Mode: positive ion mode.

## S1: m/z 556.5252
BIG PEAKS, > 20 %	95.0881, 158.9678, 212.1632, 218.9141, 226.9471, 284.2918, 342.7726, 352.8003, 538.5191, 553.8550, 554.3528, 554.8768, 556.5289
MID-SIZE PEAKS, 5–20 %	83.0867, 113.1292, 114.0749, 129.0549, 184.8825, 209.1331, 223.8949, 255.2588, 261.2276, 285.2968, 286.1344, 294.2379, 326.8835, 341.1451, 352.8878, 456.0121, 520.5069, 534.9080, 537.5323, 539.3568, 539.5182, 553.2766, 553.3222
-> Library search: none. No formula scored well. Neutral losses: 2 H2O to 520.5069. Low-mass fragments fit 83.0867 C6H11+. RT 560 s.

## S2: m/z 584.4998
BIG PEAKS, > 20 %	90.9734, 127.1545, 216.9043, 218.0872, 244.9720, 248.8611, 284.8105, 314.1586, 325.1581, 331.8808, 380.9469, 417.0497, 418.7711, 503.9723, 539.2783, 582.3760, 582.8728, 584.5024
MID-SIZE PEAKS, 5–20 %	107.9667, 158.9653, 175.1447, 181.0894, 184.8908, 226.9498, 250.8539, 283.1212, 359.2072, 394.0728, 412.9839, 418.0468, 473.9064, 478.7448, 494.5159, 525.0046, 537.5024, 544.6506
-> The ion is C36H67NNaO3+. This ion alone may not settle the call. Much of the strong signal is not assigned to this ion. RT 560 s.

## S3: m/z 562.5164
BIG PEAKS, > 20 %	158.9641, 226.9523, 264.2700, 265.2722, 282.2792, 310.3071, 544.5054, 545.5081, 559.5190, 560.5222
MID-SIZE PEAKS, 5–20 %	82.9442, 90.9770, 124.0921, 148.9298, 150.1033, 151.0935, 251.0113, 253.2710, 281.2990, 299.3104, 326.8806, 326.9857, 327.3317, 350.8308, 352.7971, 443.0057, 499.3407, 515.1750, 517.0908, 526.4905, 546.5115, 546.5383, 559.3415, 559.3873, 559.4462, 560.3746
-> The ion is C36H68NO3+. This scan alone may not settle the call. Much of the strong signal is not assigned to this ion. RT 561 s.

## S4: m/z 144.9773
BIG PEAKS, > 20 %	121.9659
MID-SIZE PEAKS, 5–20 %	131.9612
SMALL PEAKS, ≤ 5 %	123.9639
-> Reads as inorganic or metal-containing ion. Estimated probability 0.80. RT 562 s.

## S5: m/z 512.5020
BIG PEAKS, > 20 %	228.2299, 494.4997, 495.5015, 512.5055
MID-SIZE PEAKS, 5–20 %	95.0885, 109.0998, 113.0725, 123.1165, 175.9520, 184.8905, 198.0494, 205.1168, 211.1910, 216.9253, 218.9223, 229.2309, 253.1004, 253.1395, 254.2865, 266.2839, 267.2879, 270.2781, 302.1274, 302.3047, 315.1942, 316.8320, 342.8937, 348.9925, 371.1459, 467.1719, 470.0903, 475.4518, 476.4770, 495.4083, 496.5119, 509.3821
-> Best ion formula, uncertain: C32H66NO3+. RT 564 s.

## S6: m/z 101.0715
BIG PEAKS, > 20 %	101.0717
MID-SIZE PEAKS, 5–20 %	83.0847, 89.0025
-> The ion is C4H9N2O+. This scan alone may not settle the call. RT 565 s.

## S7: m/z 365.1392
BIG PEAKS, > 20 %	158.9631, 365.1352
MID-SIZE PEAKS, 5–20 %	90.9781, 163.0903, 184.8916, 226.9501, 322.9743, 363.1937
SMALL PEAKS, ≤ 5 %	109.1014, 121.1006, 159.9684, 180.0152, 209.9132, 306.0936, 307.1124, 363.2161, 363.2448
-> Best ion formula, uncertain: C20H22NaO5+. This scan alone may not settle the call. RT 567 s.

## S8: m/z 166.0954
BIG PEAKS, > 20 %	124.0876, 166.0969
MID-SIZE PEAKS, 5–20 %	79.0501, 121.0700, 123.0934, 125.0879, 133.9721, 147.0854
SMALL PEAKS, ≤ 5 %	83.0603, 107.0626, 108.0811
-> Best ion formula, uncertain: C10H13O2+. What was isolated is the M+1 isotope of that ion. Estimated probability 0.54. RT 567 s.

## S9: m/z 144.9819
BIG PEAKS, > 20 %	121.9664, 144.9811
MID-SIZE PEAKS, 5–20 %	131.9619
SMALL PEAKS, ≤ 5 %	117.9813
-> Likely chromium adduct ion: CrC2H7NO3+. This scan alone may not settle the call. Estimated probability 0.62. RT 569 s.

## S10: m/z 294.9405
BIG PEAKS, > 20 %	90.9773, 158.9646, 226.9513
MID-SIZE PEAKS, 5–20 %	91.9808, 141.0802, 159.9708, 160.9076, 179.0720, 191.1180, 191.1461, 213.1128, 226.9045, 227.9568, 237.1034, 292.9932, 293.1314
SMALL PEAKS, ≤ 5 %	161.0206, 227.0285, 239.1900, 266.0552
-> Likely salt cluster ion: C4O4F6Na3+. Estimated probability 0.97. RT 571 s.

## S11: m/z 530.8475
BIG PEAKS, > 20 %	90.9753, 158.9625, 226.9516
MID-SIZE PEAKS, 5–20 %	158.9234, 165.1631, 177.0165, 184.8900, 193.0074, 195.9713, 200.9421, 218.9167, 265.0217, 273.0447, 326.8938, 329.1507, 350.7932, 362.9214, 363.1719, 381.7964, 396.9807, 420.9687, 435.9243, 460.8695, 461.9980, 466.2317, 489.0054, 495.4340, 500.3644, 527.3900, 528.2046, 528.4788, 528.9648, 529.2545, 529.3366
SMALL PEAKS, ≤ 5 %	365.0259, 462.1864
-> Reads as inorganic or metal-containing ion. This scan alone may not settle the call. Estimated probability 0.51. RT 580 s.

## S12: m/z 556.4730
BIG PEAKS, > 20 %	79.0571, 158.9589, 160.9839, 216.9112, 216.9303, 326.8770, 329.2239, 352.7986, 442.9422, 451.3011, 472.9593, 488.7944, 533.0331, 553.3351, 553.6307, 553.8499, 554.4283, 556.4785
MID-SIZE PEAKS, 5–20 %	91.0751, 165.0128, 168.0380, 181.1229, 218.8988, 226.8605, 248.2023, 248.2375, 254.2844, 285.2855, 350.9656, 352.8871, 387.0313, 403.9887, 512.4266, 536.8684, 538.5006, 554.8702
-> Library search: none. No formula scored well. Low-mass fragments fit 91.0751 C4H11O2+. RT 580 s.

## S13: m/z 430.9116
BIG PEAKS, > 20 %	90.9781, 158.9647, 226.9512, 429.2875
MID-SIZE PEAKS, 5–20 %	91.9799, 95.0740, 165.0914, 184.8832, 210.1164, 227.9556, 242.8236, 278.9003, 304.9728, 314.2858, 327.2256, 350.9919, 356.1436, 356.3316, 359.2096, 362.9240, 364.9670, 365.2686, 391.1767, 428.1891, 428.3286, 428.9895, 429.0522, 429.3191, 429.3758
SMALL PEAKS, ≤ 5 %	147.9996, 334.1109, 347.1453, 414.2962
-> Reads as inorganic or metal-containing ion. This scan alone may not settle the call. Estimated probability 0.68. RT 580 s.

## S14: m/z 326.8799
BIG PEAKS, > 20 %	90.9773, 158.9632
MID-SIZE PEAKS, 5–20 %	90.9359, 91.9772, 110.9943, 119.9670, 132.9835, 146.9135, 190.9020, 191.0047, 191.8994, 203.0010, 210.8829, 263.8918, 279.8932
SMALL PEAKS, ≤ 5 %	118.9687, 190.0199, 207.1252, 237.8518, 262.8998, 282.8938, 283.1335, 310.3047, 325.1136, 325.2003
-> Likely salt cluster ion: C2H4O4Cl2F3Na3K+. This scan alone may not settle the call. Estimated probability 0.86. RT 582 s.

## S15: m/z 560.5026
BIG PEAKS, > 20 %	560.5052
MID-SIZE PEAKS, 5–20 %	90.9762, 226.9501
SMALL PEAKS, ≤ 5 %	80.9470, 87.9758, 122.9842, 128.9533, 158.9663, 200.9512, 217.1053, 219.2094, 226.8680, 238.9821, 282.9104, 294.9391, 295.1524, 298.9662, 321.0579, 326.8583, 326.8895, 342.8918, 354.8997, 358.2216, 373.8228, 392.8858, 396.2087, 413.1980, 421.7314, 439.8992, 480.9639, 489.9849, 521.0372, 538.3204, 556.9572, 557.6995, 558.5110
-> Best ion formula, uncertain: C36H66NO3+. This scan alone may not settle the call. RT 584 s.

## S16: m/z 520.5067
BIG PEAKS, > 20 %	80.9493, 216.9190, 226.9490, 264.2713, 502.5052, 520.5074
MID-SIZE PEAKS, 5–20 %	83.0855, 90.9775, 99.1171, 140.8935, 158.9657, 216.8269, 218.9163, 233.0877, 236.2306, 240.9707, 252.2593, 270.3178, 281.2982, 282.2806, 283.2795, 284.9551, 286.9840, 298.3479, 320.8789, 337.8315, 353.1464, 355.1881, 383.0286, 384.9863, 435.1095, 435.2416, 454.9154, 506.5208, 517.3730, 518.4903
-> The ion is C34H66NO2+. This scan alone may not settle the call. Much of the strong signal is not assigned to this ion. RT 586 s.

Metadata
Sample origin: Homo sapiens
MS platform: impact
Time: day 18
Material: feces
Clinical group: healthy
Extract: ethanol-water (9:1)
Method: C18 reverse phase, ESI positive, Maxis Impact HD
Project: Malawi Legume Study
Tags: Stool, metabolomics
